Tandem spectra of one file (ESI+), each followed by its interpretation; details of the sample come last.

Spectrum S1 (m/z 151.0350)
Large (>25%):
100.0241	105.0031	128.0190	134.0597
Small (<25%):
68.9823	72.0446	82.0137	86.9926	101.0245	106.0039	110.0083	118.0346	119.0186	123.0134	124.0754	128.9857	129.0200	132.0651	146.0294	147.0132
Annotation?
Probably not a sample metabolite as such: magnesium adduct ion, MgC5H7N2O2+. RT 14 s.

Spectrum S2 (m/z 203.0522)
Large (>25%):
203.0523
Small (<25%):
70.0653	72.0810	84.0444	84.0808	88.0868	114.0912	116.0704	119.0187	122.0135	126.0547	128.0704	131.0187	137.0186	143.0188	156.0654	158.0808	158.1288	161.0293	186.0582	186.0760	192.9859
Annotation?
Fragments with one fitting formula: 126.0547 C6H8NO2+, 84.0444 C4H6NO+. Often a marker: 84.0444 (glutamate or glutamine fragment); isomers are possible. Formula: undetermined. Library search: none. RT 15 s.

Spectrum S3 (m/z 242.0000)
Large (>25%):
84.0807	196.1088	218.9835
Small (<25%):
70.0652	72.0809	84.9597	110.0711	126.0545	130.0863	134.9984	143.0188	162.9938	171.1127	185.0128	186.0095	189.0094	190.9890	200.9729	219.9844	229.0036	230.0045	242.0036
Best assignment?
Reads as inorganic or metal-containing ion. This scan alone may not settle the call. RT 15 s.

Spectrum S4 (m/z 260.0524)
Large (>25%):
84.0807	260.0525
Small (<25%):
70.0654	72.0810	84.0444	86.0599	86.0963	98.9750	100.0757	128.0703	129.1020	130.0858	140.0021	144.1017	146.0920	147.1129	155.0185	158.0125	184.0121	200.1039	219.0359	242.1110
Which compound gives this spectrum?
Best ion formula, uncertain: C8H15KNO6+. Another ion of the same compound would help confirm this. RT 17 s.
Peak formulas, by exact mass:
  260.0525: C8H15KNO6+ (precursor)
  130.0858: C6H12NO2+ (loss of C2H3KO4)
  128.0703: C6H10NO2+ (loss of C2H5KO4)
  100.0757: C5H10NO+ (loss of C3H5KO5)
  86.0963: C5H12N+ (loss of C3H3KO6)
  86.0599: C4H8NO+ (loss of C4H7KO5)
  84.0807: C5H10N+ (loss of C3H5KO6)
  84.0444: C4H6NO+ (loss of C4H9KO5)
  72.0810: C4H10N+ (loss of C4H5KO6)
  70.0654: C4H8N+ (loss of C4H7KO6)

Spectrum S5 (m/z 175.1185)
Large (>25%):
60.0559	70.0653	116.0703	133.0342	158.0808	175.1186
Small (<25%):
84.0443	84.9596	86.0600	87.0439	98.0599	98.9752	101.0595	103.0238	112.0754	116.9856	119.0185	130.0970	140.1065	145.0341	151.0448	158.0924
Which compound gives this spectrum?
Likely Arginine, NC(N)=NCCCC(N)C(=O)O (C6H14N4O2, [M+H]+). RT 18 s.
Peak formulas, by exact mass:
  175.1186: C6H15N4O2+ (precursor)
  158.0924: C6H12N3O2+ (loss of NH3)
  130.0970: C5H12N3O+ (loss of CH3NO)
  116.0703: C5H10NO2+ (piece *CCCC(N)C(=O)O)
  98.0599: C5H8NO+ (loss of CH7N3O)
  87.0439: C4H7O2+ (loss of C2H8N4)
  86.0600: C4H8NO+ (loss of C2H7N3O)
  84.0443: C4H6NO+ (loss of C2H9N3O)
  70.0653: C4H8N+ (loss of C2H7N3O2)
Possible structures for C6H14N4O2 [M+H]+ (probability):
  Arginine, NC(N)=NCCCC(N)C(=O)O, p=0.78
  other, p=0.22

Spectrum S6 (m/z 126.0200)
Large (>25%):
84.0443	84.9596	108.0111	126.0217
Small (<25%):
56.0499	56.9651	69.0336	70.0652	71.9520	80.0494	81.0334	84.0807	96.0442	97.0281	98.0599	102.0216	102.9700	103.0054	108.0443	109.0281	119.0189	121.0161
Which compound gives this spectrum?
Likely formula C2H7NO3S ([M+H]+, ion C2H8NO3S+). RT 18 s.

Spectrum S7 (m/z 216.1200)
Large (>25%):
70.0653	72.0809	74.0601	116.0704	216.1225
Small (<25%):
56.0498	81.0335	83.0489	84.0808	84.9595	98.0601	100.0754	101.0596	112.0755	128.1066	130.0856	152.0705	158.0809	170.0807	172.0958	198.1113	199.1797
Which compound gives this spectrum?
Likely formula C10H17NO4 ([M+H]+, ion C10H18NO4+). RT 21 s.
Peak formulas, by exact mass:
  216.1225: C10H18NO4+ (precursor)
  198.1113: C10H16NO3+ (loss of H2O)
  172.0958: C8H14NO3+ (loss of C2H4O)
  170.0807: C8H12NO3+ (loss of C2H6O)
  158.0809: C7H12NO3+ (loss of C3H6O)
  152.0705: C8H10NO2+ (loss of C2H8O2)
  130.0856: C6H12NO2+ (loss of C4H6O2)
  128.1066: C7H14NO+ (loss of C3H4O3)
  116.0704: C5H10NO2+ (loss of C5H8O2)
  112.0755: C6H10NO+ (loss of C4H8O3)
  101.0596: C5H9O2+ (loss of C5H9NO2)
  100.0754: C5H10NO+ (loss of C5H8O3)
  98.0601: C5H8NO+ (loss of C5H10O3)
  84.0808: C5H10N+ (loss of C5H8O4)
  83.0489: C5H7O+ (loss of C5H11NO3)
  81.0335: C5H5O+ (loss of C5H13NO3)
  74.0601: C3H8NO+ (loss of C7H10O3)
  72.0809: C4H10N+ (loss of C6H8O4)
  70.0653: C4H8N+ (loss of C6H10O4)
  56.0498: C3H6N+ (loss of C7H12O4)

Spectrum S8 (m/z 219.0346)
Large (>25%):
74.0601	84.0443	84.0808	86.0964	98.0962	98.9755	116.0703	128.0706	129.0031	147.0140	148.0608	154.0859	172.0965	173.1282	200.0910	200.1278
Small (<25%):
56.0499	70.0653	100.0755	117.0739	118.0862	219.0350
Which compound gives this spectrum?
Formula: undetermined. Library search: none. RT 21 s.

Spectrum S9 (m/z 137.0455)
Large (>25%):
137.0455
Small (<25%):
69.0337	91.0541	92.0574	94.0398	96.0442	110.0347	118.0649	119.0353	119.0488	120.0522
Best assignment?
Composition C5H5N4O+; not identified further. RT 21 s.

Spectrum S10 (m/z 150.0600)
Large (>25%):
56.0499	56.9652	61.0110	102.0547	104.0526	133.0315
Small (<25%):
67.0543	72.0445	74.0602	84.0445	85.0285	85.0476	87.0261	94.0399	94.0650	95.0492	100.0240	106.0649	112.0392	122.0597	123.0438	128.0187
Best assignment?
Fragments with one fitting formula: 102.0547 C4H8NO2+, 74.0602 C3H8NO+, 72.0445 C3H6NO+, 56.0499 C3H6N+. Formula: undetermined. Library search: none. RT 21 s.

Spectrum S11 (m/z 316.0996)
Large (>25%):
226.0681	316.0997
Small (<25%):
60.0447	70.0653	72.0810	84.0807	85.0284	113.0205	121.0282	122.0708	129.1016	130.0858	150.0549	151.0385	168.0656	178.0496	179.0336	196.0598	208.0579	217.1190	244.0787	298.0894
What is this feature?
[M+Na]+ of C11H19NO8; best candidate, uncertain: N-Acetylmuramic Acid, CC(=O)NC1C(O)OC(CO)C(O)C1OC(C)C(=O)O. RT 22 s.
Peak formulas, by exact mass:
  316.0997: C11H19NNaO8+ (precursor)
  298.0894: C11H17NNaO7+ (loss of H2O)
  244.0787: C8H15NNaO6+ (loss of C3H4O2)
  226.0681: C8H13NNaO5+ (loss of C3H6O3)
  208.0579: C8H11NNaO4+ (loss of C3H8O4)
  196.0598: C9H10NO4+ (loss of C2H9NaO4)
  179.0336: C9H7O4+ (loss of C2H12NNaO4)
  178.0496: C9H8NO3+ (loss of C2H11NaO5)
  168.0656: C8H10NO3+ (loss of C3H9NaO5)
  151.0385: C8H7O3+ (loss of C3H12NNaO5)
  150.0549: C8H8NO2+ (loss of C3H11NaO6)
  130.0858: C6H12NO2+ (loss of C5H7NaO6)
  121.0282: C7H5O2+ (loss of C4H14NNaO6)
  113.0205: C3H6NaO3+
  85.0284: C4H5O2+
  84.0807: C5H10N+
  72.0810: C4H10N+
  70.0653: C4H8N+
  60.0447: C2H6NO+
Possible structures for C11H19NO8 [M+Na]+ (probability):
  N-Acetylmuramic Acid, CC(=O)NC1C(O)OC(CO)C(O)C1OC(C)C(=O)O, p=0.79
  other, p=0.21

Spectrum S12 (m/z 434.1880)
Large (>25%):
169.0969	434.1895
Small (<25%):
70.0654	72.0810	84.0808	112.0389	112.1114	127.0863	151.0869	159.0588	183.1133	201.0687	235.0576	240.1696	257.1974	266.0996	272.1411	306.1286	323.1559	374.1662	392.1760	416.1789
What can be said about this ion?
Likely formula C17H31N5O4S2 ([M+H]+, ion C17H32N5O4S2+). Likely class: Carboxylic acids and derivatives. RT 24 s.
Peak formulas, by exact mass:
  434.1895: C17H32N5O4S2+ (precursor)
  416.1789: C17H30N5O3S2+ (loss of H2O)
  392.1760: C15H30N5O3S2+ (loss of C2H2O)
  374.1662: C15H28N5O2S2+ (loss of C2H4O2)
  323.1559: C12H27N4O2S2+ (loss of C5H5NO2)
  306.1286: C12H24N3O2S2+ (loss of C5H8N2O2)
  272.1411: C12H22N3O2S+ (loss of C5H10N2O2S)
  266.0996: C9H20N3O2S2+ (loss of C8H12N2O2)
  257.1974: C12H25N4O2+ (loss of C5H7NO2S2)
  240.1696: C12H22N3O2+ (loss of C5H10N2O2S2)
  183.1133: C9H15N2O2+
  169.0969: C8H13N2O2+
  159.0588: C6H11N2OS+
  151.0869: C8H11N2O+
  127.0863: C6H11N2O+
  112.1114: C7H14N+
  112.0389: C5H6NO2+
  84.0808: C5H10N+
  72.0810: C4H10N+
  70.0654: C4H8N+

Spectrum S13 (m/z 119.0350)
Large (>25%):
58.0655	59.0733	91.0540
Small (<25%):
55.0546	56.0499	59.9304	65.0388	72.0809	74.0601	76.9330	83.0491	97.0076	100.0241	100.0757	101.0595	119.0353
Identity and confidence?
Composition C5H3N4+; not identified further. Another ion of the same compound would help confirm this. RT 24 s.

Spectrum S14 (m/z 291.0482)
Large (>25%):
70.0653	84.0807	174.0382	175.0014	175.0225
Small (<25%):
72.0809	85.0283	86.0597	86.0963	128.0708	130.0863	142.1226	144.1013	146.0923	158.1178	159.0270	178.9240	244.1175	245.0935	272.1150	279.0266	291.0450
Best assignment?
Likely Deoxyinosine, O=c1[nH]cnc2c1ncn2C1CC(O)C(CO)O1 (C10H12N4O4, [M+K]+). RT 24 s.
Peak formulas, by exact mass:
  291.0450: C10H12KN4O4+ (precursor)
  174.0382: C4H6N4O4+•
  128.0708: C6H10NO2+ (loss of C4H2KN3O2)
  86.0597: C4H8NO+
  85.0283: C4H5O2+
  84.0807: C5H10N+
  72.0809: C4H10N+
  70.0653: C4H8N+
Possible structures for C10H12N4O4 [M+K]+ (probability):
  Deoxyinosine, O=c1[nH]cnc2c1ncn2C1CC(O)C(CO)O1, p=0.73
  other, p=0.27

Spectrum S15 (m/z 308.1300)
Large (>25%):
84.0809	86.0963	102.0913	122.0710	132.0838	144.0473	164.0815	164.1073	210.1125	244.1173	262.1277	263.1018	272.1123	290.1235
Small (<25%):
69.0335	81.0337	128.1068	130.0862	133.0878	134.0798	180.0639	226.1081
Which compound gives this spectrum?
Fragments with one fitting formula: 164.1073 C10H14NO+, 130.0862 C6H12NO2+, 128.1068 C7H14NO+, 102.0913 C5H12NO+, 86.0963 C5H12N+, 84.0809 C5H10N+, 81.0337 C5H5O+, 69.0335 C4H5O+. Often a marker: 86.0963 (leucine or isoleucine immonium), 84.0809 (lysine or pipecolate immonium); isomers are possible. Formula: undetermined. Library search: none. RT 25 s.

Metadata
Organism or sample type: Mus musculus
Instrument: Q Exactive
Study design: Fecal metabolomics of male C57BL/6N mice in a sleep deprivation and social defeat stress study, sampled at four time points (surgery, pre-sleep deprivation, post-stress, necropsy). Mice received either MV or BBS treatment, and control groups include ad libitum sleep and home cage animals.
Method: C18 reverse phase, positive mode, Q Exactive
Strain: C57BL/6N
Sleep: sleep deprivation
Extract: methanol-water (1:1)
Latitude and longitude as deposited: 42.06 N, 87.67 W
Time: necropsy
Treatment: BBS (control)
Material: stool
Data set: ONR Primary - Stool
MassIVE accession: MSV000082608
